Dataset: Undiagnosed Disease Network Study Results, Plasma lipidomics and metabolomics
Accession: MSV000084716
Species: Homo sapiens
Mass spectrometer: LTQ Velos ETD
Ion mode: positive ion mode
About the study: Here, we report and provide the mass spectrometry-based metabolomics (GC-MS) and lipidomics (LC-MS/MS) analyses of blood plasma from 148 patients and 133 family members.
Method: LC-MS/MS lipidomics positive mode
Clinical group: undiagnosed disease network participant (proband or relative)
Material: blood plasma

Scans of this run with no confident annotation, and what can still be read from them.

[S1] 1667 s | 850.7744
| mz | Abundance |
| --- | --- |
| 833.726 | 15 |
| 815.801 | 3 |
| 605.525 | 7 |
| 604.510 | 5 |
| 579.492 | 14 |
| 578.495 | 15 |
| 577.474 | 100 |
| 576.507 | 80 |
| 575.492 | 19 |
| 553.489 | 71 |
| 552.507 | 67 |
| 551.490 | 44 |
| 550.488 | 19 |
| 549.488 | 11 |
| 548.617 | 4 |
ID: Ion formula C53H102NO6+; adduct and structure open. The selected precursor is its M+2 isotope peak.

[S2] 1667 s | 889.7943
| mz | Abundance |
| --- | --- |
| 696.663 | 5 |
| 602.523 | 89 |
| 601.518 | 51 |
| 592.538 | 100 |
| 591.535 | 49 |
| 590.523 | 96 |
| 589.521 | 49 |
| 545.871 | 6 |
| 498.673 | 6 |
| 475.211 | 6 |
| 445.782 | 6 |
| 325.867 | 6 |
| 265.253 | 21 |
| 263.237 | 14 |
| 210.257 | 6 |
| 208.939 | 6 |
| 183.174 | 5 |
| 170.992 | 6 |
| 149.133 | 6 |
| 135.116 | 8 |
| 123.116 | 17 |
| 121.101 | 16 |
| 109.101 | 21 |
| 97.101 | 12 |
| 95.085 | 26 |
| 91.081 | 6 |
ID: Tentative composition C55H105N2O6+. Another ion of the same compound would help confirm this.
Peak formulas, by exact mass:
  m/z 95.085 C7H11+
  m/z 97.101 C7H13+
  m/z 109.101 C8H13+
  m/z 121.101 C9H13+
  m/z 123.116 C9H15+
  m/z 135.116 C10H15+
  m/z 149.133 C11H17+
  m/z 183.174 C12H23O+
  m/z 263.237 C18H31O+
  m/z 265.253 C18H33O+
  m/z 591.535 C38H71O4+
  m/z 601.518 C39H69O4+
  m/z 696.663 C47H86NO2+

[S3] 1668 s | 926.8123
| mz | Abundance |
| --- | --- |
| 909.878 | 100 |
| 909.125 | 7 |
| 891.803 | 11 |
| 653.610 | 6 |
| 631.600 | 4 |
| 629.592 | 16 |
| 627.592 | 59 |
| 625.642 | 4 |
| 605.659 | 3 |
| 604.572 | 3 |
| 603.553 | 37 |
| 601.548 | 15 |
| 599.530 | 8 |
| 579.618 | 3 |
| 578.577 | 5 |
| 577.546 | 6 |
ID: Tentative composition C59H108NO6+. A better scan would help confirm this.

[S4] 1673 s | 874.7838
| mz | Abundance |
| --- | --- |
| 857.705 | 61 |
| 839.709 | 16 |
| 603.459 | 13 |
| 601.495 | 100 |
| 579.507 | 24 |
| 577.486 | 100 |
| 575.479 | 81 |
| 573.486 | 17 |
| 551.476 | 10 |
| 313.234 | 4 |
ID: Tentative composition C55H104NO6+. A better scan would help confirm this. Some main peaks are unassigned, so the spectrum may be mixed.

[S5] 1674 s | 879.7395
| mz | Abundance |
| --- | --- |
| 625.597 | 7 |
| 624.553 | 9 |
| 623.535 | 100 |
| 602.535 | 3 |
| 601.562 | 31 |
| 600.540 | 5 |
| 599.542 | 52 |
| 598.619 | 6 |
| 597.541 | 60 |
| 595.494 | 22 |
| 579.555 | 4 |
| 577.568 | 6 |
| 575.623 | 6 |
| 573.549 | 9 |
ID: C55H100NaO6+; most likely C55H100O6 as [M+Na]+. No structure assigned. A better scan would help confirm this.
Peak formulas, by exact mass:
  m/z 595.494 C36H67O6+
  m/z 599.542 C40H71O3+
  m/z 623.535 C40H72NaO3+

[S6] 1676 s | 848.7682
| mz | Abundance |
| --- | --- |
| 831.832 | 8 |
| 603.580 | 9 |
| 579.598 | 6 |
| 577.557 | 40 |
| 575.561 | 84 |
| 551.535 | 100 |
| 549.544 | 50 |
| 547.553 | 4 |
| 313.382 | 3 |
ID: Ion formula C53H102NO6+; adduct and structure open. A better scan would help confirm this.

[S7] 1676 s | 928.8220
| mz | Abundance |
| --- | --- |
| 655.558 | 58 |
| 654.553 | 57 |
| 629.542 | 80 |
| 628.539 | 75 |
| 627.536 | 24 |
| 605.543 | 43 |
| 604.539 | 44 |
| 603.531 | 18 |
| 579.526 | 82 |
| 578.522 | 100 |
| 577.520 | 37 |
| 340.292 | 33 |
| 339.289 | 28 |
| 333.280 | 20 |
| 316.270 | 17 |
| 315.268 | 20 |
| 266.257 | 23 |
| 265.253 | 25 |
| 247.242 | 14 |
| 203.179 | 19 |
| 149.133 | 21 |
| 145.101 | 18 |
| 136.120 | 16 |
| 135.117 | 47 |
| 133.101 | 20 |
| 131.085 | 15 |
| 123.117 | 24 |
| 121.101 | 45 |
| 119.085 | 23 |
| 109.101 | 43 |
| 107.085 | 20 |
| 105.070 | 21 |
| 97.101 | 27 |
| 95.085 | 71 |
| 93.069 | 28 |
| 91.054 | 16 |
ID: Ion formula C59H108NO6+; adduct and structure open. The selected precursor is its M+2 isotope peak.

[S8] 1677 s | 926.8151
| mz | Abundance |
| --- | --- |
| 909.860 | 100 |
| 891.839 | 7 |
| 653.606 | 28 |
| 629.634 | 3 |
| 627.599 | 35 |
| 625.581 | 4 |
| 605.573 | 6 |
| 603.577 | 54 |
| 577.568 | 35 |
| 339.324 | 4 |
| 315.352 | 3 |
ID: Tentative composition C59H108NO6+.
